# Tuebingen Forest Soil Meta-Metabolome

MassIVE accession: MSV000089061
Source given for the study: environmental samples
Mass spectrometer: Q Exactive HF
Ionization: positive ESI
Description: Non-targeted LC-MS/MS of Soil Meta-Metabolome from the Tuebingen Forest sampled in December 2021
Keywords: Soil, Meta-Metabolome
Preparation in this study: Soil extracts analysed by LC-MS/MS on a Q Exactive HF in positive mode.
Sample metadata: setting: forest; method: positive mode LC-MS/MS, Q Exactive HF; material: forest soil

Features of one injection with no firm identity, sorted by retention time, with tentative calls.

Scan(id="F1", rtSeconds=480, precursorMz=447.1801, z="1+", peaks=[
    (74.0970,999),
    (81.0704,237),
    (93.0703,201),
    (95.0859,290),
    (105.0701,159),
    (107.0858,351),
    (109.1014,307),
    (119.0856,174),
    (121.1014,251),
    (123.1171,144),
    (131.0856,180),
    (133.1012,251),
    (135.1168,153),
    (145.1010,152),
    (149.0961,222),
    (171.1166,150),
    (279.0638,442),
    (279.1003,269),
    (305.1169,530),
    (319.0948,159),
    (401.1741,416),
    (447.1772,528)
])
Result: Low-mass fragments fit 123.1171 C9H15+, 119.0856 C9H11+, 109.1014 C8H13+, 107.0858 C8H11+, 105.0701 C8H9+, 95.0859 C7H11+, 93.0703 C7H9+, 81.0704 C6H9+. No formula scored well. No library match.

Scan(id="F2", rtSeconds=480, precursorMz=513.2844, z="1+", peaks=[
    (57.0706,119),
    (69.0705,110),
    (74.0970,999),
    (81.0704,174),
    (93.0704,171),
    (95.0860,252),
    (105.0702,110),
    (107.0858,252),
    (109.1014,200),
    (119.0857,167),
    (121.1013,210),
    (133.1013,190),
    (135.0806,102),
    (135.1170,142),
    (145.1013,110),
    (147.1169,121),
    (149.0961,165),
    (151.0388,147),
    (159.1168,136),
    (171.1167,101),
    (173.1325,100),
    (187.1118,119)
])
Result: Low-mass fragments fit 151.0388 C8H7O3+, 135.0806 C9H11O+, 119.0857 C9H11+, 109.1014 C8H13+, 107.0858 C8H11+, 105.0702 C8H9+, 95.0860 C7H11+, 93.0704 C7H9+, 81.0704 C6H9+. No formula scored well. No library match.

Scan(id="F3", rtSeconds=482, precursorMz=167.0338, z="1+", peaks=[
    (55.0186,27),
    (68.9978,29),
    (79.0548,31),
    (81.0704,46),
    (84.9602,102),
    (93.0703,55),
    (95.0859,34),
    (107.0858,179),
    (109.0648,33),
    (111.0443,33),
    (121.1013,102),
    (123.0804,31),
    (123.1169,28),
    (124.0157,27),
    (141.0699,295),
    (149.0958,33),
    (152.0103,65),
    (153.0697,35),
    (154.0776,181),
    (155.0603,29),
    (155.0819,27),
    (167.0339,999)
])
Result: Ion formula probably C8H7O4+.

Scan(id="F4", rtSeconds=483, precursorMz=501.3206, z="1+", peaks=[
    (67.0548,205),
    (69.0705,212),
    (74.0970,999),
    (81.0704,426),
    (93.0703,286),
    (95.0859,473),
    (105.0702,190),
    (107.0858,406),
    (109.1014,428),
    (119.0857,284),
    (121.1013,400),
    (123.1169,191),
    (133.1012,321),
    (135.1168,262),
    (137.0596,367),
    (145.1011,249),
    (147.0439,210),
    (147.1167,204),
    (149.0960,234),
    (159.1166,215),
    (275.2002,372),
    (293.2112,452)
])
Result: The ion is C30H45O6+. Confidence 0.97.
Annotated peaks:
- 67.0548: C5H7+
- 69.0705: C5H9+
- 81.0704: C6H9+
- 93.0703: C7H9+
- 95.0859: C7H11+
- 105.0702: C8H9+
- 107.0858: C8H11+
- 109.1014: C8H13+
- 119.0857: C9H11+
- 123.1169: C9H15+
- 137.0596: C8H9O2+
- 147.0439: C9H7O2+
- 275.2002: C18H27O2+
- 293.2112: C18H29O3+

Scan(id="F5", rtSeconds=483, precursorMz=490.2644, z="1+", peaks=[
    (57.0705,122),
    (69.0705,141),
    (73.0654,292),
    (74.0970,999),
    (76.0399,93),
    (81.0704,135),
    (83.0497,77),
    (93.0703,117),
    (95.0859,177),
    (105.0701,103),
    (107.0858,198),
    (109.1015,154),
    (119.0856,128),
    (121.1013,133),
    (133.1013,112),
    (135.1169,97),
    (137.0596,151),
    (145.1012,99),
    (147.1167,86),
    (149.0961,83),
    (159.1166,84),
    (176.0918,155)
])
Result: Ion formula probably C23H40NO10+. Confidence 0.58.
Annotated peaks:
- 57.0705: C4H9+
- 69.0705: C5H9+
- 73.0654: C4H9O+
- 74.0970: C4H12N+
- 76.0399: C2H6NO2+
- 81.0704: C6H9+
- 83.0497: C5H7O+
- 93.0703: C7H9+
- 95.0859: C7H11+
- 105.0701: C8H9+
- 107.0858: C8H11+
- 109.1015: C8H13+
- 119.0856: C9H11+
- 137.0596: C8H9O2+
- 176.0918: C7H14NO4+

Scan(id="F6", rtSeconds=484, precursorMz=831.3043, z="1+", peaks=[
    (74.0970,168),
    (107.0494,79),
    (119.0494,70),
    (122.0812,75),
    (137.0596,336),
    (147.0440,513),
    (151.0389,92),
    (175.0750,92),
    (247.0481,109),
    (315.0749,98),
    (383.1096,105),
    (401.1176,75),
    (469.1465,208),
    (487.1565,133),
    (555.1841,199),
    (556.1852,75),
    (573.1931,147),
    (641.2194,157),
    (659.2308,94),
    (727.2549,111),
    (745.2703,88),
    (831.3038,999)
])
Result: Low-mass fragments fit 151.0389 C8H7O3+, 122.0812 C4H12NO3+, 107.0494 C7H7O+. No formula scored well. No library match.

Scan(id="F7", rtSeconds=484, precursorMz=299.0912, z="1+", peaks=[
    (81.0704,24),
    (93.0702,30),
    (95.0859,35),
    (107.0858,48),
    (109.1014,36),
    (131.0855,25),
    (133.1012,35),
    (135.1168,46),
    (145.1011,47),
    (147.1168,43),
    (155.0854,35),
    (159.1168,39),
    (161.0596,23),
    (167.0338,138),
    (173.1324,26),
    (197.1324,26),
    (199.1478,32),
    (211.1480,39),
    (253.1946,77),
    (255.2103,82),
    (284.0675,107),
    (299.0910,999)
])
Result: Ion C17H15O5+, likely [M+H]+ of C17H14O5; structure open.

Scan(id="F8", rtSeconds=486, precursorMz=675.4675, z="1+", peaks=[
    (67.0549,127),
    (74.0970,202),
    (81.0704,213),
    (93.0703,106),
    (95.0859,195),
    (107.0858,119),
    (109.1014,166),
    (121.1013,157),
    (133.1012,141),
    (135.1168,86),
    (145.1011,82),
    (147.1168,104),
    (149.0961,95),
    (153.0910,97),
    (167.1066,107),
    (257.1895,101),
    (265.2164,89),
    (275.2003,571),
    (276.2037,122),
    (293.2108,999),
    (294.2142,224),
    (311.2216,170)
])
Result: Low-mass fragments fit 109.1014 C8H13+, 107.0858 C8H11+, 95.0859 C7H11+, 93.0703 C7H9+, 81.0704 C6H9+. No formula scored well. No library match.

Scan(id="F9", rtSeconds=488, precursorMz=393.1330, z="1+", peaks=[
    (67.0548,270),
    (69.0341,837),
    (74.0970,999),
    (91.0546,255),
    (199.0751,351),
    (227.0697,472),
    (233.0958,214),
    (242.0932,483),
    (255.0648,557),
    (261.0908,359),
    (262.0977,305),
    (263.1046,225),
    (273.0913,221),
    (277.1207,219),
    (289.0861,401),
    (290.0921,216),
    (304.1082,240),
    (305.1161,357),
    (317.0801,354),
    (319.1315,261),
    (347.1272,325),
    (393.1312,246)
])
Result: The ion is C23H21O6+. Confidence 0.91.
Annotated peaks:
- 67.0548: C5H7+
- 69.0341: C4H5O+
- 91.0546: C7H7+
- 199.0751: C13H11O2+ loss of C10H10O4
- 227.0697: C14H11O3+ loss of C9H10O3
- 233.0958: C17H13O+ loss of C6H8O5
- 242.0932: C15H14O3+•
- 255.0648: C15H11O4+ loss of C8H10O2
- 261.0908: C18H13O2+ loss of C5H8O4
- 273.0913: C19H13O2+ loss of C4H8O4
- 289.0861: C19H13O3+ loss of C4H8O3
- 347.1272: C22H19O4+ loss of CH2O2
- 393.1312: precursor

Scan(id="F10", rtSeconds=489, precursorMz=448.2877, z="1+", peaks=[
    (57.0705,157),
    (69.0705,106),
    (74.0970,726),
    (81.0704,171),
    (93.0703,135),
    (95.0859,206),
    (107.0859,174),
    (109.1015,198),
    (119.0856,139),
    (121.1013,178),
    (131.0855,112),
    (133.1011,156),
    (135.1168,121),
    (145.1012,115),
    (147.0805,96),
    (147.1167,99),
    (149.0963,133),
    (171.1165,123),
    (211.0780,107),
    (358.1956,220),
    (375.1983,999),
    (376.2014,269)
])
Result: Low-mass fragments fit 119.0856 C9H11+, 109.1015 C8H13+, 107.0859 C8H11+, 95.0859 C7H11+, 93.0703 C7H9+, 81.0704 C6H9+. No formula scored well. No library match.

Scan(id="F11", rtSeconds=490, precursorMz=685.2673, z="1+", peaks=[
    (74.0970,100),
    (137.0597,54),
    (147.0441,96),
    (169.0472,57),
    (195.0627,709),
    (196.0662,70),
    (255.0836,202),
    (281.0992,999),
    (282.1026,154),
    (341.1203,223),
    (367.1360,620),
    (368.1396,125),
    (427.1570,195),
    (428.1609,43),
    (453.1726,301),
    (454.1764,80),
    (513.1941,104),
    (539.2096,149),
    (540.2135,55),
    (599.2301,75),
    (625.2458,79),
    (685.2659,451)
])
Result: Mass differences fit C6H10O4 to 539.2096. Low-mass fragments fit 137.0597 C8H9O2+. No formula scored well. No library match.

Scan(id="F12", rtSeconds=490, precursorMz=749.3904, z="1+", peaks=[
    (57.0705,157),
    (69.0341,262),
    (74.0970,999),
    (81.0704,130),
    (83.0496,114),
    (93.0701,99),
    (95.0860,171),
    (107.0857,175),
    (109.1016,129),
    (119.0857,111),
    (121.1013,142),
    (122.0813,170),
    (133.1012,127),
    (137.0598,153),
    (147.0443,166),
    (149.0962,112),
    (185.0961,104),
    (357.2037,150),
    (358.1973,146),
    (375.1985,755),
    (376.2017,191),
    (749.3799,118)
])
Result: The ion at 375.1985 would be the monomer if this is a proton-bound dimer. Low-mass fragments fit 137.0598 C8H9O2+, 122.0813 C4H12NO3+, 119.0857 C9H11+, 109.1016 C8H13+, 107.0857 C8H11+, 95.0860 C7H11+, 93.0701 C7H9+, 83.0496 C5H7O+, 81.0704 C6H9+. No formula scored well. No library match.

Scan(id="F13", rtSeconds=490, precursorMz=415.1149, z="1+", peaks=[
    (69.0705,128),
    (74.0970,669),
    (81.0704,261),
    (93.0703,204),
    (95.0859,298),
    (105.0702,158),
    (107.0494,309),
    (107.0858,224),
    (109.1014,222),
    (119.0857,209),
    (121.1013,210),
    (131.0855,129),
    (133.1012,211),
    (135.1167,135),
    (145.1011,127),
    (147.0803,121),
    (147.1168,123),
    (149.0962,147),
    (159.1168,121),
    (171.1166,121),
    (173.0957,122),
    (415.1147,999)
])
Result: Ion formula probably C23H20NaO6+. This ion alone may not settle the call. Confidence 0.86.
Annotated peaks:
- 69.0705: C5H9+
- 81.0704: C6H9+
- 93.0703: C7H9+
- 95.0859: C7H11+
- 105.0702: C8H9+
- 107.0494: C7H7O+
- 107.0858: C8H11+
- 109.1014: C8H13+
- 119.0857: C9H11+
- 173.0957: C12H13O+
- 415.1147: precursor

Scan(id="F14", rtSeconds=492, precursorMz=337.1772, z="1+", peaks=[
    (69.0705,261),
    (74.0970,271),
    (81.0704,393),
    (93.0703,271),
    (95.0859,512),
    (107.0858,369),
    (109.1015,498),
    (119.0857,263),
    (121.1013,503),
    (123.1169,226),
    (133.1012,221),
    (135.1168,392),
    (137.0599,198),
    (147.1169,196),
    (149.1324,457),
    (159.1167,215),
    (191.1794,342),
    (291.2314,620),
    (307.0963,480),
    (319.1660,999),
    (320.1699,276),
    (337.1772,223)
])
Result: Ion C20H26NaO3+, likely [M+Na]+ of C20H26O3; structure open. Confidence 0.83.
Annotated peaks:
- 69.0705: C5H9+
- 81.0704: C6H9+
- 93.0703: C7H9+
- 95.0859: C7H11+
- 107.0858: C8H11+
- 109.1015: C8H13+
- 119.0857: C9H11+
- 123.1169: C9H15+
- 137.0599: C8H9O2+
- 149.1324: C11H17+ loss of C9H9NaO3
- 191.1794: C14H23+ loss of C6H3NaO3
- 337.1772: precursor

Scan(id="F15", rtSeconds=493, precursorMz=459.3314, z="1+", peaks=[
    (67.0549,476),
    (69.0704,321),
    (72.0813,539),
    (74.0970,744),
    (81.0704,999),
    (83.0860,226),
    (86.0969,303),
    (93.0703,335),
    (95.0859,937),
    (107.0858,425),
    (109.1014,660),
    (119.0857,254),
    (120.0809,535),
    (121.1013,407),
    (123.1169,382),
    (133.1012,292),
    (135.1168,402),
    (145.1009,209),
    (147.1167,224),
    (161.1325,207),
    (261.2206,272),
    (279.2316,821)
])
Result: Low-mass fragments fit 161.1325 C12H17+, 123.1169 C9H15+, 120.0809 C8H10N+, 119.0857 C9H11+, 109.1014 C8H13+, 107.0858 C8H11+, 95.0859 C7H11+, 93.0703 C7H9+, 86.0969 C5H12N+, 83.0860 C6H11+, 81.0704 C6H9+, 74.0970 C4H12N+. Often a marker: 120.0809 (phenylalanine immonium), 86.0969 (leucine or isoleucine immonium); isomers are possible. No formula scored well. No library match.

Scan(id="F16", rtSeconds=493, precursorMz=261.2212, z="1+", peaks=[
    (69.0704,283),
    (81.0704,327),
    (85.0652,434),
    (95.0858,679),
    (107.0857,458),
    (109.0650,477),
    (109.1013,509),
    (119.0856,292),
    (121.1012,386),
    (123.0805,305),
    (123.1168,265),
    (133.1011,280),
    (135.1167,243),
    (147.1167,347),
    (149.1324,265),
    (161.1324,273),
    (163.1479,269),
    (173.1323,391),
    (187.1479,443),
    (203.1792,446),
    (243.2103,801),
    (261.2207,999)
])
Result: The ion is C18H29O+. A better scan would help confirm this. Confidence 0.95.
Annotated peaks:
- 69.0704: C5H9+ loss of C13H20O
- 81.0704: C6H9+ loss of C12H20O
- 85.0652: C5H9O+ loss of C13H20
- 95.0858: C7H11+ loss of C11H18O
- 107.0857: C8H11+ loss of C10H18O
- 109.0650: C7H9O+ loss of C11H20
- 109.1013: C8H13+ loss of C10H16O
- 119.0856: C9H11+ loss of C9H18O
- 123.0805: C8H11O+ loss of C10H18
- 123.1168: C9H15+ loss of C9H14O
- 149.1324: C11H17+ loss of C7H12O
- 161.1324: C12H17+ loss of C6H12O
- 163.1479: C12H19+ loss of C6H10O
- 187.1479: C14H19+ loss of C4H10O
- 203.1792: C15H23+ loss of C3H6O
- 243.2103: C18H27+ loss of H2O
- 261.2207: precursor

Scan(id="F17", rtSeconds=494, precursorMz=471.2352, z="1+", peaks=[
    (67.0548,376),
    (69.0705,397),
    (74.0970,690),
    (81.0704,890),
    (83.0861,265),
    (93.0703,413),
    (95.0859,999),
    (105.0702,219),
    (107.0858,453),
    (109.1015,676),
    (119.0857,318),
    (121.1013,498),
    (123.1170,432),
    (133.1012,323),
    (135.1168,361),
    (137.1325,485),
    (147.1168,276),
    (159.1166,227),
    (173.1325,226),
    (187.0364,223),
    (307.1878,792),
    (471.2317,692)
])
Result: Low-mass fragments fit 137.1325 C10H17+, 123.1170 C9H15+, 119.0857 C9H11+, 109.1015 C8H13+, 107.0858 C8H11+, 105.0702 C8H9+, 95.0859 C7H11+, 93.0703 C7H9+, 83.0861 C6H11+, 81.0704 C6H9+. No formula scored well. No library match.

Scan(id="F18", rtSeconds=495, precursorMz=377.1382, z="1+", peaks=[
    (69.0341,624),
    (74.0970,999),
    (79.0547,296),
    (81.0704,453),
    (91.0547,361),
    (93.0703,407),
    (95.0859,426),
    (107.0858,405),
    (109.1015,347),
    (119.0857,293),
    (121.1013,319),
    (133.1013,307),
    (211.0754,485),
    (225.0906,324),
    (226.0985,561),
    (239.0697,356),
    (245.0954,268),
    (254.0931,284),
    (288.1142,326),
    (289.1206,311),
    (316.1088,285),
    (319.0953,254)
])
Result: Mass differences fit C5H8O4 to 245.0954. Low-mass fragments fit 119.0857 C9H11+, 109.1015 C8H13+, 107.0858 C8H11+, 95.0859 C7H11+, 93.0703 C7H9+, 91.0547 C7H7+, 79.0547 C6H7+. Often a marker: 91.0547 (benzyl or tropylium); isomers are possible. No formula scored well. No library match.

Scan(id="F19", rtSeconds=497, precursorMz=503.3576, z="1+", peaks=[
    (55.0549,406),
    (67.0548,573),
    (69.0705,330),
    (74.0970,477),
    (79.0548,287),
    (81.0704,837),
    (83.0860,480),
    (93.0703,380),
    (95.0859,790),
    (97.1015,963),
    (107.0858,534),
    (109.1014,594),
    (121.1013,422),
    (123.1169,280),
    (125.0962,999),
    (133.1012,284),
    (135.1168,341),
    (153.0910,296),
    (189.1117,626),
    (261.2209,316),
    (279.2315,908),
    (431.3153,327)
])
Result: Ion C27H51O8+, likely [M+H]+ of C27H50O8; structure open. Confidence 0.73.
Annotated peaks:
- 55.0549: C4H7+
- 67.0548: C5H7+
- 69.0705: C5H9+
- 79.0548: C6H7+
- 81.0704: C6H9+
- 83.0860: C6H11+
- 93.0703: C7H9+
- 95.0859: C7H11+
- 97.1015: C7H13+
- 107.0858: C8H11+
- 109.1014: C8H13+
- 123.1169: C9H15+
- 125.0962: C8H13O+
- 153.0910: C9H13O2+
- 189.1117: C9H17O4+
- 261.2209: C18H29O+
- 279.2315: C18H31O2+
- 431.3153: C27H43O4+ loss of H8O4

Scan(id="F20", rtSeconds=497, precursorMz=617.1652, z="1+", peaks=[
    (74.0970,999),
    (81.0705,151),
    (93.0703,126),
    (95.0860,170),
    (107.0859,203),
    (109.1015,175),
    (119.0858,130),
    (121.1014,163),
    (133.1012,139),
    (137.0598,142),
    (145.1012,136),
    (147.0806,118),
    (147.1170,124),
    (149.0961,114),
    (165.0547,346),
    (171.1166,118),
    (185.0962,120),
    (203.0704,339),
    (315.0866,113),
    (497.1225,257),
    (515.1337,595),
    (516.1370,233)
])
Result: Low-mass fragments fit 137.0598 C8H9O2+, 119.0858 C9H11+, 109.1015 C8H13+, 107.0859 C8H11+, 95.0860 C7H11+, 93.0703 C7H9+. No formula scored well. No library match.

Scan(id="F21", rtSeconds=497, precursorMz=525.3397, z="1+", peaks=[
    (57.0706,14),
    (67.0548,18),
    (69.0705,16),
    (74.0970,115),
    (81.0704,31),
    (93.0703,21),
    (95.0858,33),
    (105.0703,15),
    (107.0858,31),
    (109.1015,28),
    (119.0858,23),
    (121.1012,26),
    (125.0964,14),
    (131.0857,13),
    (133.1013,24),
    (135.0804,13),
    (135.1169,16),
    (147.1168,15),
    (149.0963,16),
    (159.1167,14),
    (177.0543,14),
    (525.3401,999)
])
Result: Ion formula probably C27H50NaO8+. This ion alone may not settle the call. Confidence 0.72.
Annotated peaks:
- 57.0706: C4H9+
- 67.0548: C5H7+
- 69.0705: C5H9+
- 81.0704: C6H9+
- 93.0703: C7H9+
- 95.0858: C7H11+
- 105.0703: C8H9+
- 107.0858: C8H11+
- 109.1015: C8H13+
- 119.0858: C9H11+
- 125.0964: C8H13O+
- 135.0804: C9H11O+
- 177.0543: C10H9O3+
- 525.3401: precursor

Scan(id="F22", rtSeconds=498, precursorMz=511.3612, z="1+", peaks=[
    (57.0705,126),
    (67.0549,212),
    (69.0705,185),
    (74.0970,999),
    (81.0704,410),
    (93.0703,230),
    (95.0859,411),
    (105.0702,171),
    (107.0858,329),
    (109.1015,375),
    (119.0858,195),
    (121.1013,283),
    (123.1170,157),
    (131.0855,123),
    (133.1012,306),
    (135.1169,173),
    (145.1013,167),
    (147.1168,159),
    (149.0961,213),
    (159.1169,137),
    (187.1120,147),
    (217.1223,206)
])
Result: Low-mass fragments fit 123.1170 C9H15+, 119.0858 C9H11+, 109.1015 C8H13+, 107.0858 C8H11+, 105.0702 C8H9+, 95.0859 C7H11+, 93.0703 C7H9+, 81.0704 C6H9+. No formula scored well. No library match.
